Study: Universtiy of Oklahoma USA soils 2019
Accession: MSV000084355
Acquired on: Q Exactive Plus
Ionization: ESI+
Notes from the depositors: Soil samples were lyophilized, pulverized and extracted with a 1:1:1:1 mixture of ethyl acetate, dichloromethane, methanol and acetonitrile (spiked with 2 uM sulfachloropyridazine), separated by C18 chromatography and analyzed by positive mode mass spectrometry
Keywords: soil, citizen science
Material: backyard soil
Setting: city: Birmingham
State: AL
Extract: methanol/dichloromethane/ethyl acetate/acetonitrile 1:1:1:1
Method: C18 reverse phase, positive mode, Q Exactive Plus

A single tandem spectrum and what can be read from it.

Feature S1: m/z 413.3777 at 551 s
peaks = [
    (55.0550, 15, "C4H7+"),
    (57.0705, 24, "C4H9+"),
    (67.0547, 26, "C5H7+"),
    (69.0704, 42, "C5H9+"),
    (71.0860, 16, "C5H11+"),
    (79.0546, 9, "C6H7+"),
    (81.0704, 59, "C6H9+"),
    (83.0859, 16, "C6H11+"),
    (91.0546, 16, "C7H7+"),
    (93.0702, 24, "C7H9+"),
    (95.0860, 53, "C7H11+"),
    (97.1017, 14, "C7H13+"),
    (105.0701, 54, "C8H9+"),
    (107.0856, 40, "C8H11+"),
    (109.1012, 31, "C8H13+"),
    (119.0858, 31, "C9H11+"),
    (123.1169, 20, "C9H15+"),
    (131.0854, 28, "C10H11+"),
    (133.1013, 28, "C10H13+"),
    (135.1166, 22, "C10H15+"),
    (143.0854, 9, "C11H11+"),
    (145.1010, 31, "C11H13+"),
    (147.1165, 29, "C11H15+"),
    (159.1166, 82, "C12H15+"),
    (161.1321, 32, "C12H17+"),
    (173.1319, 23, "C13H17+"),
    (177.1271, 15, "C12H17O+"),
    (185.1322, 17, "C14H17+"),
    (187.1480, 16, "C14H19+"),
    (189.0148, 17),
    (199.1479, 20, "C15H19+"),
    (213.1633, 18, "C16H21+"),
    (255.2107, 21, "C19H27+"),
    (301.1404, 91),
    (395.3662, 95, "C29H47+ (loss of H2O)"),
    (413.3771, 100, "precursor")
]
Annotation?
The ion is C29H49O+. Likely class: Steroids and steroid derivatives. A better scan would help confirm this. (p = 0.93)
